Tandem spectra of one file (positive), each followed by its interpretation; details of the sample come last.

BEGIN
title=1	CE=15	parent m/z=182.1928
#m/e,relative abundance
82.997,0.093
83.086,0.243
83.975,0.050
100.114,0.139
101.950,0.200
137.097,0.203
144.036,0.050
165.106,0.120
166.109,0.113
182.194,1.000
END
Small ions: 83.086 C6H11+. Retention 3.0 min.

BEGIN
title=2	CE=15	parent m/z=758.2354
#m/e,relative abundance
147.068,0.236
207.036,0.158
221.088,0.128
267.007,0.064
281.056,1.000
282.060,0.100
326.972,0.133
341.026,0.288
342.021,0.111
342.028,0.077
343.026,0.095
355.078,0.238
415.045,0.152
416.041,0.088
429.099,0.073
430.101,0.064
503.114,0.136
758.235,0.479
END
Formula candidates: C29H44NO22+ (100% of fragment height); C47H36NO9+ (100% of fragment height). Retention 3.1 min.

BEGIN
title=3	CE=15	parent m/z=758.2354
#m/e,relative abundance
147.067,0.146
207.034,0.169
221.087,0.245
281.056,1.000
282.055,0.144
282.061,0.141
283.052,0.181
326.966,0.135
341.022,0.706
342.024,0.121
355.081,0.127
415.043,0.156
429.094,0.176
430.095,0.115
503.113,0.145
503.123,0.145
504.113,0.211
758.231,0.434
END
Formula candidates: C40H41NO12P+ (100% of fragment height). Retention 3.1 min.

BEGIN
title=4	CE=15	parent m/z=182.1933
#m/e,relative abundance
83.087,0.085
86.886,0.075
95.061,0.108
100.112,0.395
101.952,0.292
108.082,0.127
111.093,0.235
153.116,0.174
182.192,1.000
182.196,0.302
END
Small ions: 83.087 C6H11+. Retention 3.1 min.

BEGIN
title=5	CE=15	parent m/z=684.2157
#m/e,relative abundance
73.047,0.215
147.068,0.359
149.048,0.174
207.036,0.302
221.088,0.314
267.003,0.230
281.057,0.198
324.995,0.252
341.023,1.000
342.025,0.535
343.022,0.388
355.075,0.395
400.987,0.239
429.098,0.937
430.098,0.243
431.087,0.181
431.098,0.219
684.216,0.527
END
Formula candidates: C41H34NO9+ (96% of fragment height); C30H38NO17+ (96% of fragment height). Retention 3.1 min.

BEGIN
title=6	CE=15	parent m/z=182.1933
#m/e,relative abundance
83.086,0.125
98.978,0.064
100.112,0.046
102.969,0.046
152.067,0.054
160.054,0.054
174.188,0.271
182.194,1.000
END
Unassigned. Retention 3.1 min.

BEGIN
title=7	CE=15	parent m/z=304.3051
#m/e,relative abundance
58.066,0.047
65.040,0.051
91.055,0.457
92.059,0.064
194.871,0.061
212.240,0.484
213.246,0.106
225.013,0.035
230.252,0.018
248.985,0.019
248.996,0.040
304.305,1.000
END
Small ions: 65.040 C5H5+, 58.066 C3H8N+. Retention 3.1 min.

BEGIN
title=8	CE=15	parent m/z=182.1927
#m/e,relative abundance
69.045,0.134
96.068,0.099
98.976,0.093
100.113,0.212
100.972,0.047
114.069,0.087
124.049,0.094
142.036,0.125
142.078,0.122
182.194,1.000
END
Small ions: 100.113 C6H14N+. Retention 3.1 min.

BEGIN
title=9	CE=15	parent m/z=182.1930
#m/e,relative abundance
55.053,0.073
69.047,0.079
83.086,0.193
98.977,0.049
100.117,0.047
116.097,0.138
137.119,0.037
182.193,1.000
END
Unassigned. Retention 3.2 min.

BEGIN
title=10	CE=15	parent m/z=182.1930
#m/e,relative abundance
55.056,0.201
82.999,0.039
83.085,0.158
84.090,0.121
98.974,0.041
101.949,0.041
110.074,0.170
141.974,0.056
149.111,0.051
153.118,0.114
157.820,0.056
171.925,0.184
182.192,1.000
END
Small ions: 55.056 C4H7+. Retention 3.2 min.

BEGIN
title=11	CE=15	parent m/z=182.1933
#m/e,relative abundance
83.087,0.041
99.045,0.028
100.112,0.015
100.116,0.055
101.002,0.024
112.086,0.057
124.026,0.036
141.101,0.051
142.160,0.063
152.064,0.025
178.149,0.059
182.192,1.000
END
Small ions: 142.160 C9H20N+, 83.087 C6H11+. Retention 3.3 min.

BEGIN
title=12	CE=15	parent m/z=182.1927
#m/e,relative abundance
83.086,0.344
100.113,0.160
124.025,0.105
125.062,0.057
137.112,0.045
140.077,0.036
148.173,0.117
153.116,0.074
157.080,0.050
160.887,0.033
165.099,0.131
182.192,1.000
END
Small ions: 100.113 C6H14N+. Retention 3.3 min.

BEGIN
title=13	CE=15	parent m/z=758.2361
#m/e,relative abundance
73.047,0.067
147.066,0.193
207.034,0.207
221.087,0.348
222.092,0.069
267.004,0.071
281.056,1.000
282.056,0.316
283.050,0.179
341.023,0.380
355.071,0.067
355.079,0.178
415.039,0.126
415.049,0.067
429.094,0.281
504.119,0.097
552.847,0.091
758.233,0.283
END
Formula candidates: C40H41NO12P+ (90% of fragment height). Retention 3.3 min.

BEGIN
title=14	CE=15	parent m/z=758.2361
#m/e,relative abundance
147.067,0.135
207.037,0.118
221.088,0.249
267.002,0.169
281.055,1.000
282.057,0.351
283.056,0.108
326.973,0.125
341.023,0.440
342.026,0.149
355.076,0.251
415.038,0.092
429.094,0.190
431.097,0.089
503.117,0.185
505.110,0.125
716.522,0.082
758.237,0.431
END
Unassigned. Retention 3.3 min.

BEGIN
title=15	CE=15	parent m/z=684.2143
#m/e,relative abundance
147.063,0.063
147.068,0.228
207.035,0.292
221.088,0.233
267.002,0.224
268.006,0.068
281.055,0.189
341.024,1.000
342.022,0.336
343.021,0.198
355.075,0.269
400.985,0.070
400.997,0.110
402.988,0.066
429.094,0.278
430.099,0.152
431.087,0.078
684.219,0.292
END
Formula candidates: C30H38NO17+ (95% of fragment height). Retention 3.3 min.

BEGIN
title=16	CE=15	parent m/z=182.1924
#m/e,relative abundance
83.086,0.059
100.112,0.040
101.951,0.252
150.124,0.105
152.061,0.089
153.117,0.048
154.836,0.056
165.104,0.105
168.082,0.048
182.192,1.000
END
Small ions: 100.112 C6H14N+, 83.086 C6H11+. Retention 3.3 min.

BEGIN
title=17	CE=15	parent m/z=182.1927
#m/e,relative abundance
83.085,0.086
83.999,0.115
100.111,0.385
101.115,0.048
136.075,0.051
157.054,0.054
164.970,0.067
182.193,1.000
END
No annotation. Retention 3.4 min.

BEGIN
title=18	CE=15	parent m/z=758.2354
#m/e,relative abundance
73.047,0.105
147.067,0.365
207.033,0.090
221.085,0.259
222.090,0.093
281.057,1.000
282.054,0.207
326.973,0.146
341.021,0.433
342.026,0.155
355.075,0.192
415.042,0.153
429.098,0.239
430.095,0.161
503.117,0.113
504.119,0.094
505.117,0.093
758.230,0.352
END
No annotation. Retention 3.4 min.

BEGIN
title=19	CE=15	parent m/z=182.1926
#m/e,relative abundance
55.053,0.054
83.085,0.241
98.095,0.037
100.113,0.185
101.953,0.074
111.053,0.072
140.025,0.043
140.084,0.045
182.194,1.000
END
Small ions: 100.113 C6H14N+. Retention 3.4 min.

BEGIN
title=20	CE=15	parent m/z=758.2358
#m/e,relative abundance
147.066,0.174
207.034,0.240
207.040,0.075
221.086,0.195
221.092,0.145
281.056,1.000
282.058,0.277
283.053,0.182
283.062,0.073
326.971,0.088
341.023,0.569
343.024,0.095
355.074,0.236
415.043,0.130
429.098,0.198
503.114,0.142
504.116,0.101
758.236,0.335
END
Formula candidates: C40H41NO12P+ (94% of fragment height). Retention 3.4 min.

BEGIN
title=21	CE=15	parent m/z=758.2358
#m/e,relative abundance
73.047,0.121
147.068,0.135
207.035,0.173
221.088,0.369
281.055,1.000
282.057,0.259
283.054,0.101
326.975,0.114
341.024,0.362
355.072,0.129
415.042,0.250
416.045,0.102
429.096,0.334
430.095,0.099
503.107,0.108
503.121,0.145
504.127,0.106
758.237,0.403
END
Not annotated. Retention 3.5 min.

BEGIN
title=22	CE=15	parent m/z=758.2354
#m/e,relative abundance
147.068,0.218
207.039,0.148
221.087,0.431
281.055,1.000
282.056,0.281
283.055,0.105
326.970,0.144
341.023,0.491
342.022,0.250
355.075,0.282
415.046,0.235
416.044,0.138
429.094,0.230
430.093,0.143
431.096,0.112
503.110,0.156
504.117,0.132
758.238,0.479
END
Formula candidates: C40H41NO12P+ (100% of fragment height). Retention 3.5 min.

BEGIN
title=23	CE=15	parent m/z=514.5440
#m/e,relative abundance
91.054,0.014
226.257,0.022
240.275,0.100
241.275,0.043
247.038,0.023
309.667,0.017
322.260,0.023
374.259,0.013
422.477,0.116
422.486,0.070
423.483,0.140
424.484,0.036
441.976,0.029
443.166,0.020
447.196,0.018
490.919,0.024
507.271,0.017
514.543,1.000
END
Neutral losses: C3H9NO2 to 423.483. Retention 3.5 min.

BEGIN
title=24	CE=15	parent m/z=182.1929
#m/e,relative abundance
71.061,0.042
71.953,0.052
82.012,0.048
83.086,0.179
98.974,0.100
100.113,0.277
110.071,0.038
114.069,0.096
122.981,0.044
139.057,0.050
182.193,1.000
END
Small ions: 100.113 C6H14N+. Retention 3.6 min.

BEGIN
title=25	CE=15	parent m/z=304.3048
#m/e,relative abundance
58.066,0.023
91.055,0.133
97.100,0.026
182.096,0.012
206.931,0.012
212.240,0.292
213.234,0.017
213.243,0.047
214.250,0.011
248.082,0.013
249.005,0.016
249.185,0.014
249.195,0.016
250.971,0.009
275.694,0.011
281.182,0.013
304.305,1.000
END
Small ions: 97.100 C7H13+, 58.066 C3H8N+. Retention 3.6 min.

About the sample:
Acquired on: Waters SYNAPT G2-S
